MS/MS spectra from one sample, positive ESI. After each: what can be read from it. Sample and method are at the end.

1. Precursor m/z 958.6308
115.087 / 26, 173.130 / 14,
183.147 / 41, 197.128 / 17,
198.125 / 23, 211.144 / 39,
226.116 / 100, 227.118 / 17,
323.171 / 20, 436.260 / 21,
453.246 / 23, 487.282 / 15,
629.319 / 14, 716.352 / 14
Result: Low-mass fragments fit 115.087 C5H11N2O+. No confident formula. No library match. It comes off at 307 s.

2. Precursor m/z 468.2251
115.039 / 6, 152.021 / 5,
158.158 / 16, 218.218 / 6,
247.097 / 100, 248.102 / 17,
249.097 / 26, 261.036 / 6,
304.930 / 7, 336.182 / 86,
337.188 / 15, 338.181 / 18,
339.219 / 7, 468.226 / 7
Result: Mass differences fit C5H8O4 to 336.182. Low-mass fragments fit 115.039 C5H7O3+. No confident formula. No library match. It comes off at 152 s.

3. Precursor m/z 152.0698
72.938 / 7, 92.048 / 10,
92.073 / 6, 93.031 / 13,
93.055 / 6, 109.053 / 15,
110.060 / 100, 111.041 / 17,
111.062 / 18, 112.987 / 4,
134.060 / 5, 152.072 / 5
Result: Mass differences fit C2H2O to 110.060, C2H4O2 to 92.048. Formula candidates: C8H10NO2+ (score 0.71, explains 38%). Under C8H10NO2+: peaks explained: 134.060 C8H8NO+, 110.060 C6H8NO+, 92.048 C6H6N+. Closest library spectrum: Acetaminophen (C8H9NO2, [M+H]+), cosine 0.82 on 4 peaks; too weak to name it. It comes off at 41 s.

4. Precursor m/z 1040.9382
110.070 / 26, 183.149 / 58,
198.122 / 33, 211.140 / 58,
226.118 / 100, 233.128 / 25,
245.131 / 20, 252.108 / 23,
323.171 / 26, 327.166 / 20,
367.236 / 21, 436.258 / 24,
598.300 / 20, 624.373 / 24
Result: Low-mass fragments fit 110.070 C5H8N3+. Commonly read as 110.070 (histidine immonium), though other structures fit. No confident formula. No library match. It comes off at 303 s.

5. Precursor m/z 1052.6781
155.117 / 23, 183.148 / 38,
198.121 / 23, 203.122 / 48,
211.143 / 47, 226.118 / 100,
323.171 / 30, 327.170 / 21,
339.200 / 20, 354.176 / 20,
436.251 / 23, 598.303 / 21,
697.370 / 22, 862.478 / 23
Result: No confident formula. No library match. It comes off at 313 s.

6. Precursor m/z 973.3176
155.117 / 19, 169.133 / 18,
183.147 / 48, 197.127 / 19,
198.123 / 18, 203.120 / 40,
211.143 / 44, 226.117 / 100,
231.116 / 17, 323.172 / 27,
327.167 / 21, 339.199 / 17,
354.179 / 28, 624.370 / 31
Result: Low-mass fragments fit 169.133 C9H17N2O+, 155.117 C8H15N2O+. No confident formula. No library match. It comes off at 312 s.

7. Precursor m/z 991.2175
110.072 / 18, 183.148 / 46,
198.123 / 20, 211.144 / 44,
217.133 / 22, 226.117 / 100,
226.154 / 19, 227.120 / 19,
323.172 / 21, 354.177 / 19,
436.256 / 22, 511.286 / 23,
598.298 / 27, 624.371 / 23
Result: No confident formula. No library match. It comes off at 303 s.

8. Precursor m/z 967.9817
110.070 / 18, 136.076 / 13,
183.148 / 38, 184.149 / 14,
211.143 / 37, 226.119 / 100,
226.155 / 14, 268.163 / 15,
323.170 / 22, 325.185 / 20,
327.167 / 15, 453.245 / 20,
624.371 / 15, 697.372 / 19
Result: Low-mass fragments fit 110.070 C5H8N3+. Commonly read as 110.070 (histidine immonium), though other structures fit. No confident formula. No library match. It comes off at 302 s.

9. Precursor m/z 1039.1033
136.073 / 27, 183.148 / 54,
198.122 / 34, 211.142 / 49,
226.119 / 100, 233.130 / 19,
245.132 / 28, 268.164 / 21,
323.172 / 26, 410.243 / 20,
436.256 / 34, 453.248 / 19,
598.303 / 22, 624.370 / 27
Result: No confident formula. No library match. It comes off at 302 s.

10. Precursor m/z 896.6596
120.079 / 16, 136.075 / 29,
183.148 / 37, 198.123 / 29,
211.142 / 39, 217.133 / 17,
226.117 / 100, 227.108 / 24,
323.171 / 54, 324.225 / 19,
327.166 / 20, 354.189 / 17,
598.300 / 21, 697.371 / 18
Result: Low-mass fragments fit 136.075 C8H10NO+. Commonly read as 136.075 (tyrosine immonium), though other structures fit. No confident formula. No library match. It comes off at 299 s.

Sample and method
Organism: Homo sapiens
MS platform: maXis
Study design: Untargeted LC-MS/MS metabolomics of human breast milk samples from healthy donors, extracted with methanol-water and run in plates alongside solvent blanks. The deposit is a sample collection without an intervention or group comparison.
This injection: extract: methanol-water (4:1); material: breast milk; method: positive ESI, C18 RP-UPLC, maXis Impact, 10 uL injection; clinical group: healthy
